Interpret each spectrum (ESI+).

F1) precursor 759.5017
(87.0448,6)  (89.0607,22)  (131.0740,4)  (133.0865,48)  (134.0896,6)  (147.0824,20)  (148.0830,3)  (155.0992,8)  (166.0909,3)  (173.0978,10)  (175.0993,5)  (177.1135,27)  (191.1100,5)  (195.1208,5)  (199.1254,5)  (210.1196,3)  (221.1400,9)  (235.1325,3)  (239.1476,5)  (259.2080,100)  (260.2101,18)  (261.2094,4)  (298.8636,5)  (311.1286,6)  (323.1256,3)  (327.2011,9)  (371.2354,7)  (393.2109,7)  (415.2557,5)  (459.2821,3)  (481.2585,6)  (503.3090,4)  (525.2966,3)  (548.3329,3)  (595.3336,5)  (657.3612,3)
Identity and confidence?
Small ions: 89.0607 C4H9O2+, 87.0448 C4H7O2+. RT 5.8 min.

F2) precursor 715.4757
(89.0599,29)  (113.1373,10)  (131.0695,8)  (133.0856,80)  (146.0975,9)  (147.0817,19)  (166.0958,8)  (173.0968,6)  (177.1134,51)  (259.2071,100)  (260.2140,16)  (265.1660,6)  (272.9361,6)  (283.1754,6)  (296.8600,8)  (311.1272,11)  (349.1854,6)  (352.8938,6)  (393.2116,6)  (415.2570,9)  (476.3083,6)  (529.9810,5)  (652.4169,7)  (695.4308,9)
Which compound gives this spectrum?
Small ions: 146.0975 C10H12N+, 89.0599 C4H9O2+. RT 5.8 min.

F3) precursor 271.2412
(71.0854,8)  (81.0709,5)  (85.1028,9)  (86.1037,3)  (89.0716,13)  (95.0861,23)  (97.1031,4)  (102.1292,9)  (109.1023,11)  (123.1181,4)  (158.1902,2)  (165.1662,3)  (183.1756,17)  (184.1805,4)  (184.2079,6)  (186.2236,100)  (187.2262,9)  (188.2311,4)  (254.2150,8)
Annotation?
Small ions: 109.1023 C8H13+, 102.1292 C6H16N+, 95.0861 C7H11+, 85.1028 C6H13+, 71.0854 C5H11+. RT 6.0 min.

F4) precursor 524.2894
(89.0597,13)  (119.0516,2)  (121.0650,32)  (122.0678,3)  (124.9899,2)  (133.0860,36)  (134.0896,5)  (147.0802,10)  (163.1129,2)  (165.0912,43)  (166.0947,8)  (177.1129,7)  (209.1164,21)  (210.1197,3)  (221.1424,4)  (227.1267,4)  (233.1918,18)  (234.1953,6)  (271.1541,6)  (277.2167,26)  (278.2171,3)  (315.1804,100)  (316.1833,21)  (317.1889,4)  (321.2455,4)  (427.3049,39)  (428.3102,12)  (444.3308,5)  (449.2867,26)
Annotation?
Likely formula C24H42O9S ([M+NH4]+, ion C24H46NO9S+). Class: Benzene and substituted derivatives. This scan alone may not settle the call. Estimated probability 0.92. RT 6.1 min.
Possible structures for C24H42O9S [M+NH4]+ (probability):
- 0.19 CC(C)(C)CC(C)(C)c1ccc(OCCOCCOCCOCCOCCOS(=O)(=O)O)cc1 (in silico)
- 0.81 other
Fragment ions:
- 444.3308 C24H46NO6+
- 427.3049 C24H43O6+
- 315.1804 C16H27O6+
- 277.2167 C18H29O2+
- 233.1918 C16H25O+
- 227.1267 C12H19O4+
- 209.1164 C12H17O3+
- 165.0912 C10H13O2+
- 121.0650 C8H9O+
- 89.0597 C4H9O2+

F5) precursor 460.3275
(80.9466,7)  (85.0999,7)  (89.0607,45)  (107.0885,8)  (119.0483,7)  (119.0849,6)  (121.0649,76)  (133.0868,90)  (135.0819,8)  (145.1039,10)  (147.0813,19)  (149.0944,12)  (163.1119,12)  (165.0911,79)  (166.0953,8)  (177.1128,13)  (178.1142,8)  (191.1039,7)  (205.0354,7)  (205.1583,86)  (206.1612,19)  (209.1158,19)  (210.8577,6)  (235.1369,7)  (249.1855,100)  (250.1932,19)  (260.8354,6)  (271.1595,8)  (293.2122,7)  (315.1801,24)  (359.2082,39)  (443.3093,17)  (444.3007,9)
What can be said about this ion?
Formula candidates: C24H46NO7+ 0.56. If C24H46NO7+: main product ions: 444.3007 C23H42NO7+, 359.2082 C18H31O7+, 315.1801 C16H27O6+, 249.1855 C16H25O2+, 205.1583 C14H21O+, 205.0354 C7H9O7+, 165.0911 C10H13O2+, 163.1119 C11H15O+, 135.0819 C9H11O+, 121.0649 C8H9O+, 119.0849 C9H11+, 119.0483 C8H7O+. RT 6.2 min.

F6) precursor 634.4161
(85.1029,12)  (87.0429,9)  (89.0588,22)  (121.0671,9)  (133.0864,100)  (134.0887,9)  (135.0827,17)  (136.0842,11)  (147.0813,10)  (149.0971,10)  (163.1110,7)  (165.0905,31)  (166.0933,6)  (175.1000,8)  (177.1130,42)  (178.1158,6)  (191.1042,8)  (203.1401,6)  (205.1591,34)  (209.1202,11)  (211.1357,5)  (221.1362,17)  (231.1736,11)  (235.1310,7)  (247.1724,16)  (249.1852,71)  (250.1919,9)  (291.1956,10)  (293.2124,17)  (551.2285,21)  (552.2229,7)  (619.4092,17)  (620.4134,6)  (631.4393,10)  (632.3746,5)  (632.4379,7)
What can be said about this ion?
Small ions: 89.0588 C4H9O2+, 87.0429 C4H7O2+. RT 6.2 min.

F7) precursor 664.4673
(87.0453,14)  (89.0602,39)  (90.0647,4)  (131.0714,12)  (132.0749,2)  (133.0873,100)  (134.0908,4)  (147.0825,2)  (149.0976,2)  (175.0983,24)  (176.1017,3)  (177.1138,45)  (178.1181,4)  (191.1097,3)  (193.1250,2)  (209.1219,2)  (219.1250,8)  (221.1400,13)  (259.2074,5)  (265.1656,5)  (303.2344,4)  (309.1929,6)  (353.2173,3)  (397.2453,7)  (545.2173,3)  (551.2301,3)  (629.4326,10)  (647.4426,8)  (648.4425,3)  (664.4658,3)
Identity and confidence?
Best ion formula, uncertain: C34H66NO11+. Estimated probability 0.69. RT 6.2 min.
Possible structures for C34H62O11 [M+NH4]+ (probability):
- 0.35 Oxtoxynol-10, CC(C)(C)CC(C)(C)c1ccc(OCCOCCOCCOCCOCCOCCOCCOCCOCCOCCO)cc1
- 0.08 CCCCCCCCc1ccc(OCCOCCOCCOCCOCCOCCOCCOCCOCCOCCO)cc1
- 0.06 CCCCCCCCc1ccccc1OCCOCCOCCOCCOCCOCCOCCOCCOCCOCCO
- 0.06 CC(C)(C)c1ccc(OCCOCCOCCOCCOCCOCCOCCOCCOCCOCCO)c(C(C)(C)C)c1
- 0.05 CCCCCC(C)(C)c1ccc(OCCOCCOCCOCCOCCOCCOCCOCCOCCOCCO)cc1
- 0.40 other
Fragment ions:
- 664.4658 precursor
- 647.4426 C34H63O11+
- 629.4326 C34H61O10+
- 397.2453 C18H37O9+
- 309.1929 C14H29O7+
- 265.1656 C12H25O6+
- 259.2074 C18H27O+
- 219.1250 C10H19O5+
- 175.0983 C8H15O4+
- 89.0602 C4H9O2+
- 87.0453 C4H7O2+

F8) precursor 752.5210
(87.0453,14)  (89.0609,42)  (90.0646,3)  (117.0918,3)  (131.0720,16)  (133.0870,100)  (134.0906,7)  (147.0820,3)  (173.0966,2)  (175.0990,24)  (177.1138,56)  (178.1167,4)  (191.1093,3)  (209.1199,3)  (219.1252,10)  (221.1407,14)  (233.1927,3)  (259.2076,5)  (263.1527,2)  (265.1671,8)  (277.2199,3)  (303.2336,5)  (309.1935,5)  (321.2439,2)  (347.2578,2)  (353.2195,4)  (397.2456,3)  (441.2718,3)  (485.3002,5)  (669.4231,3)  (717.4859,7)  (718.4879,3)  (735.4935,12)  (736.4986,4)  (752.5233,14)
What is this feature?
Best ion formula, uncertain: C38H74NO13+. This scan alone may not settle the call. Estimated probability 0.50. RT 6.2 min.
Fragment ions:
- 752.5233 precursor
- 735.4935 C38H71O13+
- 717.4859 C38H69O12+
- 485.3002 C22H45O11+
- 309.1935 C14H29O7+
- 303.2336 C20H31O2+
- 265.1671 C12H25O6+
- 259.2076 C18H27O+
- 89.0609 C4H9O2+
- 87.0453 C4H7O2+

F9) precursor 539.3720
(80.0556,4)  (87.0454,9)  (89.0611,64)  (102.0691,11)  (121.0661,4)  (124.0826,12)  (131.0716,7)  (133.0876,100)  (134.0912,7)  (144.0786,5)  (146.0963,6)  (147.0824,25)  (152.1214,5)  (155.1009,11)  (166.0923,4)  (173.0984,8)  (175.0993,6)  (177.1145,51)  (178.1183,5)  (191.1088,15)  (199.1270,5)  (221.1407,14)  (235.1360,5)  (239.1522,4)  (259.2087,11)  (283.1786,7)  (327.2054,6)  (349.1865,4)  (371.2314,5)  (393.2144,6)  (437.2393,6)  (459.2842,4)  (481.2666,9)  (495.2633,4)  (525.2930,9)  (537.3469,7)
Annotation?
Small ions: 89.0611 C4H9O2+, 87.0454 C4H7O2+. RT 6.2 min.

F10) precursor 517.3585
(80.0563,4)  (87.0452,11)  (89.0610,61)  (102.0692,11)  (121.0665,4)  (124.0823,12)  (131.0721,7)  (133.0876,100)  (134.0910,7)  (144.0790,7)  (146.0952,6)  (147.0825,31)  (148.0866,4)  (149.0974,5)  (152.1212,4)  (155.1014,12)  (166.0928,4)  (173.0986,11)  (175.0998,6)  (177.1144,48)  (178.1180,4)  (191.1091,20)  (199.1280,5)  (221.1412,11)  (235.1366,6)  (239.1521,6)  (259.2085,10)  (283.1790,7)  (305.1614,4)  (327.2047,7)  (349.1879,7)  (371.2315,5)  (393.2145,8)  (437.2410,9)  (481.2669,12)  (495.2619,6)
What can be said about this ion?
Small ions: 89.0610 C4H9O2+, 87.0452 C4H7O2+. RT 6.3 min.

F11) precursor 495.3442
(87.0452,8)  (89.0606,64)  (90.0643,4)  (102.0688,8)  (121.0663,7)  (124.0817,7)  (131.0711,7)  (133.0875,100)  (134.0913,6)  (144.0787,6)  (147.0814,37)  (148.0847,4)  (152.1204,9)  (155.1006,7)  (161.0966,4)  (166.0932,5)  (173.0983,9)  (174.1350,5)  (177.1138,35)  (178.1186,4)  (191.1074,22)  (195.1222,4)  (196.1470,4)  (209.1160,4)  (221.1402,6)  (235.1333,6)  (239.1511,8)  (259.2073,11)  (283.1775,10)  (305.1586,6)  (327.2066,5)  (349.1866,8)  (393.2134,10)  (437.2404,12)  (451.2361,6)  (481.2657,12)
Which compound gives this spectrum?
Formula candidates: C27H47N2O6+ 0.12. Small ions: 121.0663 C8H9O+, 89.0606 C4H9O2+, 87.0452 C4H7O2+. RT 6.3 min.

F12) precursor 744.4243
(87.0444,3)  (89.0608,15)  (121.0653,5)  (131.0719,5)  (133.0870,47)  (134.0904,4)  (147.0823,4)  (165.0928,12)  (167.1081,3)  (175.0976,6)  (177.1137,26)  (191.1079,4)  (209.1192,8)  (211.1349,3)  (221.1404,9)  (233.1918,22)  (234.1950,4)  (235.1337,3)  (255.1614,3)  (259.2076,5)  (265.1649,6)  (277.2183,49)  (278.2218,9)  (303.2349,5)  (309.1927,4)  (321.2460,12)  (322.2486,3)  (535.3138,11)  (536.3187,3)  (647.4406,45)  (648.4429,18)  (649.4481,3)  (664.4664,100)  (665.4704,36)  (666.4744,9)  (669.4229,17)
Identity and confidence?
Best ion formula, uncertain: C34H66NO14S+. Estimated probability 0.51. RT 6.3 min.
Fragment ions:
- 669.4229 C33H65O11S+
- 664.4664 C34H66NO11+
- 647.4406 C34H63O11+
- 535.3138 C26H47O11+
- 233.1918 C16H25O+
- 209.1192 C12H17O3+
- 191.1079 C12H15O2+
- 175.0976 C8H15O4+
- 165.0928 C10H13O2+
- 121.0653 C8H9O+
- 89.0608 C4H9O2+

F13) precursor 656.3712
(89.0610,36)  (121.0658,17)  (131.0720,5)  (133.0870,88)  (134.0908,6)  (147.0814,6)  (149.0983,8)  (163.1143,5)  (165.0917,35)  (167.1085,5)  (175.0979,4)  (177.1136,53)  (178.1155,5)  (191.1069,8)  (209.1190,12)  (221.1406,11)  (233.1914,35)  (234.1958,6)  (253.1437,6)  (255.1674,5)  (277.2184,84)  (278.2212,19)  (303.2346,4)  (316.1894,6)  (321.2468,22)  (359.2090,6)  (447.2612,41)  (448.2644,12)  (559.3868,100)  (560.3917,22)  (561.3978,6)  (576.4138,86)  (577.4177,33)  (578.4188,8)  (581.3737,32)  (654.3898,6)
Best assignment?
Best ion formula, uncertain: C30H58NO12S+. Estimated probability 0.88. RT 6.3 min.
Fragment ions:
- 581.3737 C29H57O9S+
- 576.4138 C30H58NO9+
- 559.3868 C30H55O9+
- 447.2612 C22H39O9+
- 359.2090 C18H31O7+
- 321.2468 C17H37O3S+
- 253.1437 C14H21O4+
- 233.1914 C16H25O+
- 209.1190 C12H17O3+
- 191.1069 C12H15O2+
- 175.0979 C8H15O4+
- 167.1085 C10H15O2+
- 165.0917 C10H13O2+
- 163.1143 C8H19OS+
- 121.0658 C8H9O+
- 89.0610 C4H9O2+

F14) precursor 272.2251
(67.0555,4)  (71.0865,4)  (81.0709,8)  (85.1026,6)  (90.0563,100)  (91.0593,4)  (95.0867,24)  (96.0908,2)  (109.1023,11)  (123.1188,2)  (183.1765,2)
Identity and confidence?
Small ions: 109.1023 C8H13+, 95.0867 C7H11+, 90.0563 C3H8NO2+, 85.1026 C6H13+, 81.0709 C6H9+. RT 6.3 min.

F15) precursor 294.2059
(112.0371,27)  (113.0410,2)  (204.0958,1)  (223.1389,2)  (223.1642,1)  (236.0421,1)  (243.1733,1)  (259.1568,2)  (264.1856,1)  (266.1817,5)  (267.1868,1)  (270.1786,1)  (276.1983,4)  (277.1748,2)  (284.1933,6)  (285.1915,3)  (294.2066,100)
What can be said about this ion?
Likely N-Dodecanoyl-N-methylglycine, CCCCCCCCCCCC(=O)N(C)CC(=O)O or a close isomer (C15H29NO3, [M+Na]+). Class: Carboxylic acids and derivatives. Estimated probability 0.84. RT 6.4 min.
Possible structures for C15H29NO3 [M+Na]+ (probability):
- 0.84 N-Dodecanoyl-N-methylglycine, CCCCCCCCCCCC(=O)N(C)CC(=O)O
- 0.16 other
Fragment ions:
- 294.2066 precursor
- 112.0371 C3H7NNaO2+

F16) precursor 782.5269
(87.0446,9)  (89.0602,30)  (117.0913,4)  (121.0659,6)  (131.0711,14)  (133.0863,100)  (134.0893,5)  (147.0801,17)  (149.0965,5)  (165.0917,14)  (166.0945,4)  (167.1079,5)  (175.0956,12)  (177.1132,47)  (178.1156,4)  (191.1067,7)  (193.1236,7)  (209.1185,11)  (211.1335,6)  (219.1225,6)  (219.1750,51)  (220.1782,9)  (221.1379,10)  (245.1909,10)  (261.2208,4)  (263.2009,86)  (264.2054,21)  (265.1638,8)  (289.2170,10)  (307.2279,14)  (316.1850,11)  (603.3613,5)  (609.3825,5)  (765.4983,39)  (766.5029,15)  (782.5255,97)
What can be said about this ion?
Mass differences fit NH3 to 765.4983. Small ions: 89.0602 C4H9O2+, 87.0446 C4H7O2+. RT 6.4 min.

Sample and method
Mass spectrometer: maXis
Study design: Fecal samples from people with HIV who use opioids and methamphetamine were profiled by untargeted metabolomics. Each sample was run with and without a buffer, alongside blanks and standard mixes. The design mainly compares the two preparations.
This injection: method: C18 RP-UHPLC, Bruker maXis Impact; run type: blank
Title: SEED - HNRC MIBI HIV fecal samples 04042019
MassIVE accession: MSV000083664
